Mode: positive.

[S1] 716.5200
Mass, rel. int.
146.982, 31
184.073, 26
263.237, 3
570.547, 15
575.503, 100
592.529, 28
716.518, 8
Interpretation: Ion formula C39H75NO8P+; adduct and structure open. Likely class: Glycerophospholipids. This scan alone may not settle the call. (p = 0.91). Eluted at 19.3 min.
Fragment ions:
184.073 = C5H15NO4P+
570.547 = C35H72NO4+ (C4H3O4P lost)
575.503 = C37H67O4+ (C2H8NO4P lost)
592.529 = C37H70NO4+ (C2H5O4P lost)
716.518 = precursor

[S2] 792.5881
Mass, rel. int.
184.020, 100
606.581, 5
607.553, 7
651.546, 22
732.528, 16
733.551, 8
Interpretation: Ion formula probably C46H83NO7P+. This scan alone may not settle the call. Much of the strong signal is not assigned to this ion. Eluted at 19.3 min.

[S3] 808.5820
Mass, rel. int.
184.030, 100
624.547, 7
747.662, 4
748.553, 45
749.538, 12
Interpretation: Ion formula probably C46H83NO8P+. (p = 0.59). Eluted at 19.4 min.

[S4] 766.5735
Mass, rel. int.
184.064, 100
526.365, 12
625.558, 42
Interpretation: Ion formula probably C44H81NO7P+. Likely class: Glycerophospholipids. (p = 0.69). Eluted at 19.5 min.
Fragment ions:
526.365 = C29H53NO5P+

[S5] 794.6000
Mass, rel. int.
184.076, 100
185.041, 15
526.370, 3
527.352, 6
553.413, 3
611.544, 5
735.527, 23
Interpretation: Ion formula probably C46H85NO7P+. This scan alone may not settle the call. (p = 0.71). Eluted at 19.7 min.
Fragment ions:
184.076 = C12H10NO+

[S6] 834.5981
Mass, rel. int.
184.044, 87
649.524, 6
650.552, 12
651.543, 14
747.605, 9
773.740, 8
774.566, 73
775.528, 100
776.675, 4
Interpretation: Ion formula probably C48H85NO8P+. This scan alone may not settle the call. (p = 0.70). Eluted at 19.7 min.
Fragment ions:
650.552 = C43H72NO3+ (C5H13O5P lost)
747.605 = C46H84O5P+ (C2HNO3 lost)
775.528 = C45H76O8P+ (C3H9N lost)

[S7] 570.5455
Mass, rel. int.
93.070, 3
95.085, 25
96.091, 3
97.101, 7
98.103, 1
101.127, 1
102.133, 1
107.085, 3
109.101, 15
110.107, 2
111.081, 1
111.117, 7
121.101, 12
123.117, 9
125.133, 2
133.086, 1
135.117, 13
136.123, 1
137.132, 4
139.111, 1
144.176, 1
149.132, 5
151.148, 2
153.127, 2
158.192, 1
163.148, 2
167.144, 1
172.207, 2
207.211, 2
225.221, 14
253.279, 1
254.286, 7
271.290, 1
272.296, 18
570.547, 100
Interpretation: Ion formula probably C35H72NO4+. This scan alone may not settle the call. (p = 0.58). Eluted at 19.8 min.
Fragment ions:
93.070 = C7H9+
95.085 = C7H11+
97.101 = C7H13+
107.085 = C8H11+
109.101 = C8H13+
111.081 = C7H11O+
111.117 = C8H15+
121.101 = C9H13+
123.117 = C9H15+
125.133 = C9H17+
135.117 = C10H15+
137.132 = C10H17+
149.132 = C11H17+
151.148 = C11H19+
153.127 = C10H17O+
163.148 = C12H19+
207.211 = C15H27+
225.221 = C15H29O+
570.547 = precursor

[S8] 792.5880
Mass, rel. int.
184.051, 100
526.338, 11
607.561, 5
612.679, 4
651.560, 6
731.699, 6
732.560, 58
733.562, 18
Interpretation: Ion formula probably C46H83NO7P+. Likely class: Glycerophospholipids. This scan alone may not settle the call. (p = 0.84). Eluted at 19.8 min.
Fragment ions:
184.051 = C12H8O2+•

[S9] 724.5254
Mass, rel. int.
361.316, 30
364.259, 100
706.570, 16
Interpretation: Ion formula C41H75NO7P+; adduct and structure open. This scan alone may not settle the call. (p = 0.98). Eluted at 20.0 min.
Fragment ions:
364.259 = C22H36O4+•

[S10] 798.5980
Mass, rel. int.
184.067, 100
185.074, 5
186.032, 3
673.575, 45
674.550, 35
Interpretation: Ion formula probably C45H85NO8P+. This scan alone may not settle the call. Much of the strong signal is not assigned to this ion. Eluted at 20.1 min.

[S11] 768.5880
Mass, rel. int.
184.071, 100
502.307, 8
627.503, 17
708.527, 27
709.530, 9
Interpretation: Ion formula probably C44H83NO7P+. Eluted at 20.1 min.

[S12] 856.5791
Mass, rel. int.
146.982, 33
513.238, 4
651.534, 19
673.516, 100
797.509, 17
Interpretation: Tentatively the lipid PC 40:6 (C48H84NO8P, [M+Na]+). (p = 0.61). Eluted at 20.1 min.
Fragment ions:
146.982 = C2H5NaO4P+
651.534 = C43H71O4+
797.509 = C45H75NaO8P+ (C3H9N lost)

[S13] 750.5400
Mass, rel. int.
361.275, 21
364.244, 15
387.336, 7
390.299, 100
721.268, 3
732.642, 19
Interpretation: Ion formula probably C43H77NO7P+. (p = 0.72). Eluted at 20.3 min.
Fragment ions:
361.275 = C23H37O3+
390.299 = C24H40NO3+

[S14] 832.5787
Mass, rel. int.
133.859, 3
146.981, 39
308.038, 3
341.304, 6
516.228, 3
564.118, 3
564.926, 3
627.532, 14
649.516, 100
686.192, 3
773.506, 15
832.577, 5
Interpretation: Ion formula C46H84NNaO8P+; adduct and structure open. (p = 0.91). Eluted at 20.5 min.
Fragment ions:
146.981 = C2H5NaO4P+
341.304 = C21H41O3+
773.506 = C43H75NaO8P+ (C3H9N lost)
832.577 = precursor

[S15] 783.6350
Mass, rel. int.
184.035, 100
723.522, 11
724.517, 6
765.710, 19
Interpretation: Ion formula probably C45H88N2O6P+. This scan alone may not settle the call. Eluted at 20.6 min.

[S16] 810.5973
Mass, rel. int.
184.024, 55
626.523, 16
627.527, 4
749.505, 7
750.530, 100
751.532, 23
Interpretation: Ion formula probably C46H85NO8P+. Much of the strong signal is not assigned to this ion. Eluted at 20.8 min.

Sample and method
Source: Homo sapiens
Acquired on: LTQ Velos ETD
Preparation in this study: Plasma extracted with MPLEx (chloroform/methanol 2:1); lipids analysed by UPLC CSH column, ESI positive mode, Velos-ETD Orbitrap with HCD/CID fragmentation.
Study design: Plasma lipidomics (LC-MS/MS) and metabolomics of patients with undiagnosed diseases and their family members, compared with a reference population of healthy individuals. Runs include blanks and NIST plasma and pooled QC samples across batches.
This injection: material: blood plasma; method: LC-MS/MS lipidomics, positive mode; clinical group: undiagnosed disease network participant (proband or relative)
Title: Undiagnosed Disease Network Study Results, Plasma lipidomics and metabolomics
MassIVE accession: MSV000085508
